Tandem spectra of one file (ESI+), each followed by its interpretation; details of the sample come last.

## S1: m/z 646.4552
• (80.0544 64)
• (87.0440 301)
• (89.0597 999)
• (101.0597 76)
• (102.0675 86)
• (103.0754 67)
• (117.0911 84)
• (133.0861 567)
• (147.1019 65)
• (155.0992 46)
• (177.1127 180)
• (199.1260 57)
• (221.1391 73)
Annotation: By mass alone: 147.1019 C7H15O3+, 117.0911 C6H13O2+, 103.0754 C5H11O2+, 101.0597 C5H9O2+, 89.0597 C4H9O2+, 87.0440 C4H7O2+. Possible markers: 89.0597 (polyethylene glycol unit). Tentative formulas, best first: C34H64NO10+ (86% of fragment height). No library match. Observed at 588 s.

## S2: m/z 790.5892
• (87.0441 66) = C4H7O2+
• (89.0598 145) = C4H9O2+
• (97.0649 66) = C6H9O+
• (99.0805 58) = C6H11O+
• (101.0962 54) = C6H13O+
• (115.0755 281) = C6H11O2+
• (117.0911 999) = C6H13O2+
• (133.0861 128)
• (175.1331 624) = C9H19O3+
• (233.1751 363) = C12H25O4+
• (291.2172 124) = C15H31O5+
• (349.2581 54) = C18H37O6+
• (790.5823 73) = precursor
Annotation: Tentatively CC(O)COC(C)COC(C)COC(C)COC(C)COC(C)COC(C)COC(C)COC(C)COC(C)COC(C)COC(C)COC(C)CO (C39H80O14, [M+NH4]+). Class: Organooxygen compounds. Observed at 588 s.
Structure candidates for C39H80O14 [M+NH4]+, most likely first: CC(O)COC(C)COC(C)COC(C)COC(C)COC(C)COC(C)COC(C)COC(C)COC(C)COC(C)COC(C)COC(C)CO, p=54% | other, p=46%

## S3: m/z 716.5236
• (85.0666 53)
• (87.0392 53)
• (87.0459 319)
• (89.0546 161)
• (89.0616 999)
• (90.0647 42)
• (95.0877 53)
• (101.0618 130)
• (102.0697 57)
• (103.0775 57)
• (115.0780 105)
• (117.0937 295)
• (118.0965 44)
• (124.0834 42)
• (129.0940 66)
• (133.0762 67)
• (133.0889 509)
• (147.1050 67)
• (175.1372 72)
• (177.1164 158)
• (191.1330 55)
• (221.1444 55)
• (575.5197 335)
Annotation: Tentative composition C39H75NO8P+. A better scan would help confirm this. Much of the strong signal is not assigned to this ion. Observed at 577 s.

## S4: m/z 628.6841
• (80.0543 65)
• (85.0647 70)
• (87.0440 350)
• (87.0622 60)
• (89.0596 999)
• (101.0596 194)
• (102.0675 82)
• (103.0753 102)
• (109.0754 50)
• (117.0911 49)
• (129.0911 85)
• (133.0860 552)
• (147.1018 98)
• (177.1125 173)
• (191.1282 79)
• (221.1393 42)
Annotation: By mass alone: 147.1018 C7H15O3+, 129.0911 C7H13O2+, 103.0753 C5H11O2+, 101.0596 C5H9O2+, 89.0596 C4H9O2+, 87.0440 C4H7O2+, 85.0647 C5H9O+. Possible markers: 89.0596 (polyethylene glycol unit). Formula: undetermined. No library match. Observed at 579 s.

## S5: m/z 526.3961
• (73.0281 49) = C3H5O2+
• (87.0437 96) = C4H7O2+
• (89.0594 999) = C4H9O2+
• (115.0750 107) = C6H11O2+
• (117.0906 187) = C6H13O2+
• (133.0856 658)
• (175.1330 59) = C9H19O3+
• (177.1120 143) = C8H17O4+
• (233.1749 60) = C12H25O4+
• (283.1758 58) = C12H27O7+
• (327.2015 542) = C14H31O8+
Annotation: Tentative composition C26H56NO9+. The call may need more than this one scan. Observed at 586 s.
Structure candidates for C26H52O9 [M+NH4]+, most likely first: CCCCCCCCCCCCOCCOCCOCCOCCOCCOCCOCC(=O)O, p=11% | CCCCCCCCOCCOCCOCCOCCOCCOCCOCC(=O)OC(C)(C)C, p=4% | CCCCCCCCCCCCOC(=O)COCCOCCOCCOCCOCCOCCO (in silico), p=3% | other, p=82%

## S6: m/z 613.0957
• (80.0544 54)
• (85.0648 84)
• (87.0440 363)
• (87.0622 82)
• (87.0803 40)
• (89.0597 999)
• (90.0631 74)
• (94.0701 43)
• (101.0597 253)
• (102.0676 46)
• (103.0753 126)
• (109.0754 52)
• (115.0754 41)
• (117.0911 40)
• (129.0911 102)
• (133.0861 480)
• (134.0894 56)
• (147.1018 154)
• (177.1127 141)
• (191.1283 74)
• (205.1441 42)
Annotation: By mass alone: 147.1018 C7H15O3+, 129.0911 C7H13O2+, 103.0753 C5H11O2+, 101.0597 C5H9O2+, 89.0597 C4H9O2+, 87.0440 C4H7O2+, 85.0648 C5H9O+. Possible markers: 89.0597 (polyethylene glycol unit). Tentative formulas, best first: C30H22NaO13+ (79% of fragment height). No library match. Observed at 575 s.

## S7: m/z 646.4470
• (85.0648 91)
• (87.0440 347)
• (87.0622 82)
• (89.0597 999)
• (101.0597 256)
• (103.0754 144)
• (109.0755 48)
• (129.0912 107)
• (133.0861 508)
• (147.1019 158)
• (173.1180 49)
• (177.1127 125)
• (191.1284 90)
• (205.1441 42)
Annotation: By mass alone: 147.1019 C7H15O3+, 129.0912 C7H13O2+, 103.0754 C5H11O2+, 101.0597 C5H9O2+, 89.0597 C4H9O2+, 87.0440 C4H7O2+, 85.0648 C5H9O+. Possible markers: 89.0597 (polyethylene glycol unit). Tentative formulas, best first: C34H65NO8P+ (84% of fragment height). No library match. Observed at 578 s.

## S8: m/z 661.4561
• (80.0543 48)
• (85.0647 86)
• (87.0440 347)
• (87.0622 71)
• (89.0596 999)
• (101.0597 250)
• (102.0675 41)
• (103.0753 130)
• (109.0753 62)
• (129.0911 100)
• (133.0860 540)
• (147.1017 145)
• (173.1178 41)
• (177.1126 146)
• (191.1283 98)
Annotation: By mass alone: 147.1017 C7H15O3+, 129.0911 C7H13O2+, 103.0753 C5H11O2+, 101.0597 C5H9O2+, 89.0596 C4H9O2+, 87.0440 C4H7O2+, 85.0647 C5H9O+. Possible markers: 89.0596 (polyethylene glycol unit). Tentative formulas, best first: C35H65O11+ (84% of fragment height). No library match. Observed at 577 s.

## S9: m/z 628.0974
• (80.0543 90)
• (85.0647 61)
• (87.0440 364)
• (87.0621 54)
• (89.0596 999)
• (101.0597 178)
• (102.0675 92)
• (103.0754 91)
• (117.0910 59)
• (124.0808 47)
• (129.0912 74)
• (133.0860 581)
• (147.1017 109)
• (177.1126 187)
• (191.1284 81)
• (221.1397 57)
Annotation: Tentative formulas, best first: C25H26NO16S+ (83% of fragment height). Assuming C25H26NO16S+: peaks explained: 177.1126 C8H17O4+, 147.1017 C7H15O3+, 129.0912 C7H13O2+, 117.0910 C6H13O2+, 103.0754 C5H11O2+, 101.0597 C5H9O2+, 89.0596 C4H9O2+, 87.0440 C4H7O2+, 85.0647 C5H9O+. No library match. Observed at 580 s.

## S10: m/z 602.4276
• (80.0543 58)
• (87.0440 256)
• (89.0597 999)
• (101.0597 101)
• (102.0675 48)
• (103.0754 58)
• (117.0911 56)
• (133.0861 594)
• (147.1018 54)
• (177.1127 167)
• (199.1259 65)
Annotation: Tentative formulas, best first: C32H60NO9+ (83% of fragment height). Assuming C32H60NO9+: main product ions: 147.1018 C7H15O3+, 117.0911 C6H13O2+, 103.0754 C5H11O2+, 101.0597 C5H9O2+, 87.0440 C4H7O2+. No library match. Observed at 587 s.

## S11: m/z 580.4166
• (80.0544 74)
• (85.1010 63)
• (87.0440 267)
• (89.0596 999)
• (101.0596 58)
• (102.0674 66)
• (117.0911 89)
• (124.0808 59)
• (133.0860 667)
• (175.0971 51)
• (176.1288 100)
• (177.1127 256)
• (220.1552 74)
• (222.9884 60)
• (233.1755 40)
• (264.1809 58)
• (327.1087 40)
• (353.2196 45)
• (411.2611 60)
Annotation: By mass alone: 117.0911 C6H13O2+, 101.0596 C5H9O2+, 89.0596 C4H9O2+, 87.0440 C4H7O2+, 85.1010 C6H13+. Possible markers: 89.0596 (polyethylene glycol unit). Formula: undetermined. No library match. Observed at 589 s.

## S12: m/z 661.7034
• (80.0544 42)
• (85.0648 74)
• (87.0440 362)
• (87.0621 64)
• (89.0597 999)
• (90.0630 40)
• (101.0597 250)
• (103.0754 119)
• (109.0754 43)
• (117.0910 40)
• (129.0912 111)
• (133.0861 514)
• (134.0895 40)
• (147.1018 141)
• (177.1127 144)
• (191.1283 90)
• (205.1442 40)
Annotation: By mass alone: 147.1018 C7H15O3+, 129.0912 C7H13O2+, 103.0754 C5H11O2+, 101.0597 C5H9O2+, 89.0597 C4H9O2+, 87.0440 C4H7O2+, 85.0648 C5H9O+. Possible markers: 89.0597 (polyethylene glycol unit). Formula: undetermined. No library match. Observed at 577 s.

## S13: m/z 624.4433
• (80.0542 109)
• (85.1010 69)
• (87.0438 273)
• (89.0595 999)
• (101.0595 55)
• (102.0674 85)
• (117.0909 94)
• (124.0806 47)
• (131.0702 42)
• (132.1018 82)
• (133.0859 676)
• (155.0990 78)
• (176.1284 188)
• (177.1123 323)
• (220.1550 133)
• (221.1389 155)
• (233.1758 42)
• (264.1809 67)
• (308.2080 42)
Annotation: By mass alone: 132.1018 C6H14NO2+, 117.0909 C6H13O2+, 101.0595 C5H9O2+, 89.0595 C4H9O2+, 87.0438 C4H7O2+, 85.1010 C6H13+. Possible markers: 89.0595 (polyethylene glycol unit). Formula: undetermined. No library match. Observed at 588 s.

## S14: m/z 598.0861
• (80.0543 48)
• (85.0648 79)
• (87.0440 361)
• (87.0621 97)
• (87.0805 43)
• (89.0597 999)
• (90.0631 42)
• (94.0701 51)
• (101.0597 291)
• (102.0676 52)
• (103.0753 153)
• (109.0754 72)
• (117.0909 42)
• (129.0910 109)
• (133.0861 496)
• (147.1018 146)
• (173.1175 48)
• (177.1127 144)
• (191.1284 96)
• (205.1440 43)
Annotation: By mass alone: 147.1018 C7H15O3+, 129.0910 C7H13O2+, 103.0753 C5H11O2+, 101.0597 C5H9O2+, 89.0597 C4H9O2+, 87.0440 C4H7O2+, 85.0648 C5H9O+. Possible markers: 89.0597 (polyethylene glycol unit). Tentative formulas, best first: C27H20NO15+ (80% of fragment height). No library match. Observed at 574 s.

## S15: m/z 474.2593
• (89.0593 42) = C4H9O2+
• (95.0852 45) = C7H11+
• (120.9658 244)
• (145.9975 121) = C2H6NNaO3P+
• (164.0078 83) = C2H8NNaO4P+
• (176.9924 114) = C3H7NaO5P+
• (195.0026 288) = C3H9NaO6P+
• (311.2584 699) = C19H35O3+
• (351.2510 84) = C19H36NaO4+
• (413.2072 231) = C19H35NaO6P+
• (431.2176 999) = C19H37NaO7P+
• (474.2593 186) = precursor
Annotation: A weak lead: LPE 16:1, C21H42NO7P, [M+Na]+. Observed at 582 s.

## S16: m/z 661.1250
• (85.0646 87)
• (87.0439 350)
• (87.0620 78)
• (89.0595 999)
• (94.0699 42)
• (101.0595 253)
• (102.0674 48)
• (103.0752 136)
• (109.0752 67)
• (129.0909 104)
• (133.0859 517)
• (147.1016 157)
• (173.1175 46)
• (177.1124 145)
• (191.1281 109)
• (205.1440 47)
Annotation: Tentative formulas, best first: C26H29O20+ (84% of fragment height). The first would be C26H28O20 as [M+H]+. Assuming C26H29O20+: main product ions: 205.1440 C10H21O4+, 191.1281 C9H19O4+, 177.1124 C8H17O4+, 173.1175 C9H17O3+, 147.1016 C7H15O3+, 129.0909 C7H13O2+, 103.0752 C5H11O2+, 101.0595 C5H9O2+, 89.0595 C4H9O2+, 87.0439 C4H7O2+, 85.0646 C5H9O+. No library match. Observed at 577 s.

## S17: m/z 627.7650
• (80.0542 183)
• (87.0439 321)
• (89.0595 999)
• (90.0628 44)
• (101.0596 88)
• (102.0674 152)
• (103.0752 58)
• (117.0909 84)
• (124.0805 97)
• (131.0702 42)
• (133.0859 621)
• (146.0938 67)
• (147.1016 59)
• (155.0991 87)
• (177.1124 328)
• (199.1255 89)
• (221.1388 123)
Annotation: By mass alone: 147.1016 C7H15O3+, 117.0909 C6H13O2+, 103.0752 C5H11O2+, 101.0596 C5H9O2+, 89.0595 C4H9O2+, 87.0439 C4H7O2+. Possible markers: 89.0595 (polyethylene glycol unit). Formula: undetermined. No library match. Observed at 579 s.

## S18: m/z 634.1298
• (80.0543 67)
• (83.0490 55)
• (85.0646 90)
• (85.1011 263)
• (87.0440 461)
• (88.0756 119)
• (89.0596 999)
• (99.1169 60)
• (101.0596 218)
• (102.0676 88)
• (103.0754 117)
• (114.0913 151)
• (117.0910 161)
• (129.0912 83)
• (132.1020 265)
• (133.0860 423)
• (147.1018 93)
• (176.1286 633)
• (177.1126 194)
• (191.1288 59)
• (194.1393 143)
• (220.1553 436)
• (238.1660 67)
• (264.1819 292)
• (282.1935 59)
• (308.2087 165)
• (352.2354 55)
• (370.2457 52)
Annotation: By mass alone: 147.1018 C7H15O3+, 132.1020 C6H14NO2+, 129.0912 C7H13O2+, 117.0910 C6H13O2+, 114.0913 C6H12NO+, 103.0754 C5H11O2+, 101.0596 C5H9O2+, 99.1169 C7H15+, 89.0596 C4H9O2+, 88.0756 C4H10NO+, 87.0440 C4H7O2+, 85.1011 C6H13+, 85.0646 C5H9O+, 83.0490 C5H7O+. Possible markers: 89.0596 (polyethylene glycol unit). Formula: undetermined. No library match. Observed at 580 s.

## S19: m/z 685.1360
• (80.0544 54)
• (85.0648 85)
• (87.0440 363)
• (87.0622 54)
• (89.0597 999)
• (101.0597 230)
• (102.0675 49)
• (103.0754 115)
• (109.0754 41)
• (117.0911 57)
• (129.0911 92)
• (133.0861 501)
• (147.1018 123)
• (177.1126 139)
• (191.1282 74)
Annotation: By mass alone: 147.1018 C7H15O3+, 129.0911 C7H13O2+, 117.0911 C6H13O2+, 103.0754 C5H11O2+, 101.0597 C5H9O2+, 89.0597 C4H9O2+, 87.0440 C4H7O2+, 85.0648 C5H9O+. Possible markers: 89.0597 (polyethylene glycol unit). Tentative formulas, best first: C39H25O12+ (85% of fragment height). The first would be C39H24O12 as [M+H]+. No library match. Observed at 577 s.

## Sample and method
Organism: Escherichia coli
Mass spectrometer: Orbitrap ID-X
Extract: XAD resin
Method: Orbitrap ID-X LC-MS/MS
Project: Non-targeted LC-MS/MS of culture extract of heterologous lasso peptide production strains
